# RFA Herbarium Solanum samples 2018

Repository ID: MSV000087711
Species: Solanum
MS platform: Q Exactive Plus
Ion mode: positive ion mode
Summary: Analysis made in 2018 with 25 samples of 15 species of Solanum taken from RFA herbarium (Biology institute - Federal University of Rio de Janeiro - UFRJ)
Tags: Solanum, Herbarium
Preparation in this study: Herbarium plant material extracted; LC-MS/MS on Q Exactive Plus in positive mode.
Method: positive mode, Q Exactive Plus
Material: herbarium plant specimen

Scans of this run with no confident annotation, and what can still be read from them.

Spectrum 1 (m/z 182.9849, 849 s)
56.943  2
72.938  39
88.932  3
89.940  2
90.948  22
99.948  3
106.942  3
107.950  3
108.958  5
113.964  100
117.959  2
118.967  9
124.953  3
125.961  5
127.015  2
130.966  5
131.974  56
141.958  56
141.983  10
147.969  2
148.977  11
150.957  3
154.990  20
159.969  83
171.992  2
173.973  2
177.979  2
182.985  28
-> Likely inorganic or metal-containing ion.

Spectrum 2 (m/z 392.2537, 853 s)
56.041  1
57.070  28 [C4H9+]
94.065  14 [C6H8N+]
95.086  1
112.040  1
149.023  1
153.041  1
207.112  7 [C11H15N2O2+]
224.139  3 [C11H18N3O2+]
256.241  1
290.187  2
308.196  59 [C16H26N3O3+ (C5H8O lost)]
374.243  32 [C21H32N3O3+ (H2O lost)]
392.253  100 [C21H34N3O4+ precursor]
-> C21H34N3O4+; most likely C21H33N3O4 as [M+H]+. No structure assigned.
Structure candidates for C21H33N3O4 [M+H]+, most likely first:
- CC(C)(C)C(=O)Nc1cc(NC(=O)C(C)(C)C)c(O)c(NC(=O)C(C)(C)C)c1 (in silico) (19%)
- none of these (81%)

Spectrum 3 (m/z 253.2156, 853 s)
55.055  19 [C4H7+]
57.070  20 [C4H9+]
69.070  74 [C5H9+]
81.070  38 [C6H9+]
83.086  70 [C6H11+]
95.086  41 [C7H11+]
97.101  88 [C7H13+]
109.101  23 [C8H13+]
111.117  46 [C8H15+]
119.086  18 [C9H11+]
121.101  30 [C9H13+]
123.117  17 [C9H15+]
133.101  23 [C10H13+]
135.116  31 [C10H15+]
137.096  17 [C9H13O+]
137.132  19 [C10H17+]
139.111  16 [C9H15O+]
147.116  31
151.111  21 [C10H15O+]
151.148  17 [C11H19+]
153.127  16 [C10H17O+]
161.132  27
165.127  22 [C11H17O+ (C5H12O lost)]
179.143  19 [C12H19O+ (C4H10O lost)]
193.195  19 [C14H25+ (C2H4O2 lost)]
217.194  100 [C16H25+ (2 H2O lost)]
235.205  77 [C16H27O+ (H2O lost)]
253.215  58 [C16H29O2+ precursor]
-> Tentatively the lipid FA 16:1;O (C16H30O3, [M+H-H2O]+).

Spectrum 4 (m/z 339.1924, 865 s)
182.199  2
303.139  3
321.181  100 [C20H26NaO2+ (H2O lost)]
339.192  94 [C20H28NaO3+ precursor]
-> C20H28NaO3+; most likely C20H28O3 as [M+Na]+. No structure assigned. Class: Prenol lipids.
Structure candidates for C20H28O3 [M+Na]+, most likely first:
- CC(C)(O)c1ccc2c(c1)CCC1C(C)(C(=O)O)CCCC21C (48%)
- CC(C)c1ccc2c(c1)C(O)CC1C(C)(C(=O)O)CCCC21C (6%)
- none of these (46%)

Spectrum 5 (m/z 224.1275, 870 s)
58.066  6 [C3H8N+]
60.081  4 [C3H10N+]
68.063  2
72.938  1
79.055  1
93.070  4 [C7H9+]
105.034  70 [C7H5O+]
113.964  3
121.065  5 [C8H9O+]
131.974  2
141.958  9
153.959  5
154.990  1
155.974  7
156.982  4
159.969  15
165.054  21 [C9H9O3+ (C3H9N lost)]
167.993  1
171.969  1
174.993  2
177.956  7
178.991  1
179.998  1
182.962  1
182.985  5
200.972  24
224.128  100 [C12H18NO3+ precursor]
-> Best ion formula, uncertain: C12H18NO3+. This spectrum alone may not be enough to confirm it.

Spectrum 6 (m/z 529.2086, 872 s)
122.060  1
200.830  1
238.122  14 [C16H16NO+]
260.104  8 [C16H15NNaO+]
292.094  67 [C16H15NNaO3+]
371.189  1
442.128  1
529.208  100 [C32H30N2NaO4+ precursor]
-> [M+Na]+ of C32H30N2O4; best candidate, uncertain: Asperphenamate, O=C(NC(COC(=O)C(Cc1ccccc1)NC(=O)c1ccccc1)Cc1ccccc1)c1ccccc1. Class: Carboxylic acids and derivatives.
Structure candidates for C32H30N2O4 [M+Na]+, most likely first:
- Asperphenamate, O=C(NC(COC(=O)C(Cc1ccccc1)NC(=O)c1ccccc1)Cc1ccccc1)c1ccccc1 (67%)
- Aurantiamide benzoate, O=C(NC(Cc1ccccc1)C(=O)NC(COC(=O)c1ccccc1)Cc1ccccc1)c1ccccc1 (4%)
- none of these (29%)

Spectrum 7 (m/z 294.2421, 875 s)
67.055  8 [C5H7+]
81.070  9 [C6H9+]
93.070  8 [C7H9+]
95.049  6 [C6H7O+]
95.086  7 [C7H11+]
97.101  5 [C7H13+]
107.086  12 [C8H11+]
109.101  7 [C8H13+]
121.101  6 [C9H13+]
123.117  5 [C9H15+]
125.096  8 [C8H13O+]
133.101  8 [C10H13+]
135.080  7 [C9H11O+]
135.117  5 [C10H15+]
142.123  6 [C8H16NO+]
147.116  6 [C11H15+]
149.132  5 [C11H17+]
151.111  25 [C10H15O+]
153.091  9 [C9H13O2+]
161.132  7 [C12H17+]
170.117  75 [C9H16NO2+]
231.210  8 [C17H27+ (CH5NO2 lost)]
241.195  5 [C18H25+ (2 H2O + NH3 lost)]
259.204  9
276.233  6 [C18H30NO+ (H2O lost)]
277.099  30
277.215  100 [C18H29O2+ (NH3 lost)]
294.243  46 [C18H32NO2+ precursor]
-> Tentatively the lipid FA 18:3;O amide (C18H31NO2, [M+H]+).

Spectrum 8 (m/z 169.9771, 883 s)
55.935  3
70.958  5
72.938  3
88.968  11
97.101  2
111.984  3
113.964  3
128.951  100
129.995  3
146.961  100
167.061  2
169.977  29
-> Likely inorganic or metal-containing ion.

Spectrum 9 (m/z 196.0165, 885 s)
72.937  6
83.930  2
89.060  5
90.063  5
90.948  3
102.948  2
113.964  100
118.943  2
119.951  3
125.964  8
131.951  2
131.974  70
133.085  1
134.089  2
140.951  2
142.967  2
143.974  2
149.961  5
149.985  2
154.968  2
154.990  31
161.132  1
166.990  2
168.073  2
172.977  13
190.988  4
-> Likely inorganic or metal-containing ion.

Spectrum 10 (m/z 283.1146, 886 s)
81.070  1
89.060  32 [C4H9O2+]
107.070  1
109.101  1
114.961  3
130.086  1
133.086  19 [C6H13O3+]
151.096  1
171.023  2
177.112  5 [C8H17O4+]
195.123  1
231.898  3
236.878  2
239.148  1
241.882  2
251.088  1
254.914  1
259.894  7
265.216  1
266.112  32
283.114  100 [C12H20NaO6+ precursor]
-> Best ion formula, uncertain: C12H20NaO6+. This spectrum alone may not be enough to confirm it.

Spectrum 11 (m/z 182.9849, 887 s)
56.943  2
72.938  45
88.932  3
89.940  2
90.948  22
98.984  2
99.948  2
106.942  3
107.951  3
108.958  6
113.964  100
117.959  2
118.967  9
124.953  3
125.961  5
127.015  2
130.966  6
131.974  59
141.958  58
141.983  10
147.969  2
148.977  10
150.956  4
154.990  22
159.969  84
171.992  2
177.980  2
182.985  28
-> Likely inorganic or metal-containing ion.

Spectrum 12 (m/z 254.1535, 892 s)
96.995  2
105.034  11 [C7H5O+]
189.189  2
206.913  2
225.114  10 [C15H15NO+•]
226.123  2 [C15H16NO+ (C2H4 lost)]
254.153  100 [C17H20NO+ precursor]
-> [M+H]+ of C17H19NO; best candidate, uncertain: [4-(diethylamino)phenyl]-phenylmethanone, CCN(CC)c1ccc(C(=O)c2ccccc2)cc1.
Structure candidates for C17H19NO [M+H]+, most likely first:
- [4-(diethylamino)phenyl]-phenylmethanone, CCN(CC)c1ccc(C(=O)c2ccccc2)cc1 (58%)
- none of these (42%)

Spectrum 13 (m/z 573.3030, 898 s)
57.070  9 [C4H9+]
71.086  7 [C5H11+]
81.070  7 [C6H9+]
83.086  8 [C6H11+]
95.086  10 [C7H11+]
97.101  7 [C7H13+]
98.984  4 [H4O4P+]
109.101  6 [C8H13+]
111.117  7 [C8H15+]
121.101  4 [C9H13+]
125.133  3
133.102  3
135.116  6 [C10H15+]
151.112  5 [C10H15O+]
155.010  25 [C3H8O5P+]
165.127  3
217.196  6
235.205  9 [C16H27O+]
249.184  79 [C16H25O2+]
253.215  12 [C16H29O2+]
267.195  38 [C16H27O3+]
271.227  22 [C16H31O3+]
276.942  3
285.205  33 [C16H29O4+]
303.216  7 [C16H31O5+]
313.273  100 [C19H37O3+]
537.277  5
555.292  4
-> Tentatively the lipid LPI 16:0 (C25H49O12P, [M+H]+). A better scan would help confirm this.

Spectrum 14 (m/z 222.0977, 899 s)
55.055  3
57.070  19 [C4H9+]
58.066  2
59.991  8 [CH2NS+]
68.990  1
72.081  1
86.097  1
89.042  5 [C4H9S+]
116.053  61 [C5H10NS+]
119.049  2
128.143  4
130.068  1
172.115  100 [C9H18NS+ (H2OS lost)]
178.123  4
204.087  10 [C9H18NS2+ (H2O lost)]
222.097  28 [C9H20NOS2+ precursor]
-> [M+H]+ of C9H19NOS2; best candidate, uncertain: hydroxy N,N-dibutylcarbamodithioate, CCCCN(CCCC)C(=S)SO. Class: Organonitrogen compounds.
Structure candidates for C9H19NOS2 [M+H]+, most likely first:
- hydroxy N,N-dibutylcarbamodithioate, CCCCN(CCCC)C(=S)SO (60%)
- none of these (40%)

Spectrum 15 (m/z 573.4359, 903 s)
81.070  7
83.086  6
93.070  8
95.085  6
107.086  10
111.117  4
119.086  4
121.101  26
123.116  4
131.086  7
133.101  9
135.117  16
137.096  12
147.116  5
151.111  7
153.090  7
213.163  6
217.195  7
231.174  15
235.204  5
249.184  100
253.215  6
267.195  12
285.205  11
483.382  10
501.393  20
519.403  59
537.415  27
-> Mass differences fit 2 H2O to 537.415. Tentative formulas, best first: C32H61O8+ (93% of fragment height); C33H57N4O4+ (97% of fragment height). If right, neutral C32H60O8, [M+H]+. Under C32H61O8+: main product ions: 537.415 C32H57O6+, 519.403 C32H55O5+, 501.393 C32H53O4+, 483.382 C32H51O3+, 285.205 C16H29O4+, 267.195 C16H27O3+, 253.215 C16H29O2+, 249.184 C16H25O2+, 235.204 C16H27O+, 231.174 C16H23O+, 217.195 C16H25+, 213.163 C16H21+, 151.111 C10H15O+, 147.116 C11H15+, 137.096 C9H13O+, 135.117 C10H15+, 133.101 C10H13+, 131.086 C10H11+, 123.116 C9H15+, 121.101 C9H13+, 119.086 C9H11+, 111.117 C8H15+, 107.086 C8H11+, 95.085 C7H11+, 93.070 C7H9+, 83.086 C6H11+, 81.070 C6H9+.

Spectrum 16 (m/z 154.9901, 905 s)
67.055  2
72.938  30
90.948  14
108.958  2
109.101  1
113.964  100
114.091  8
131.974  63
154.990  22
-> Likely inorganic or metal-containing ion.

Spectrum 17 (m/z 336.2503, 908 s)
81.019  63
94.027  14 [C3H5NNaO+]
108.042  7 [C4H7NNaO+]
113.008  6
122.057  3 [C5H9NNaO+]
124.037  6 [C4H7NNaO2+]
136.073  4 [C6H11NNaO+]
142.839  2
157.852  2
164.104  5 [C8H15NNaO+]
165.112  6
180.099  27 [C8H15NNaO2+]
194.114  15 [C9H17NNaO2+]
244.784  3
301.214  4
318.239  14 [C18H33NNaO2+ (H2O lost)]
336.251  100 [C18H35NNaO3+ precursor]
-> C18H35NNaO3+; most likely C18H35NO3 as [M+Na]+. No structure assigned.

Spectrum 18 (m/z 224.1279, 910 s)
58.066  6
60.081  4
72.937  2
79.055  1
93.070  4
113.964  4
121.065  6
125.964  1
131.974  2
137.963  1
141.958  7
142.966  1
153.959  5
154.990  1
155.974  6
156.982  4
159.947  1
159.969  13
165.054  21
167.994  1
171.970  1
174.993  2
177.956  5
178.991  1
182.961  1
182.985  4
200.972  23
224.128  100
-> Best ion formula, uncertain: C12H18NO3+.

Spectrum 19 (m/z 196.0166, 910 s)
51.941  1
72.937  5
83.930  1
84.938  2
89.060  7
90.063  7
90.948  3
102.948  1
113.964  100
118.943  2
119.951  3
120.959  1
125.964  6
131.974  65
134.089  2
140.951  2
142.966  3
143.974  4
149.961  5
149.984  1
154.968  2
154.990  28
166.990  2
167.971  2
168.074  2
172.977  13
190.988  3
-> Likely inorganic or metal-containing ion.
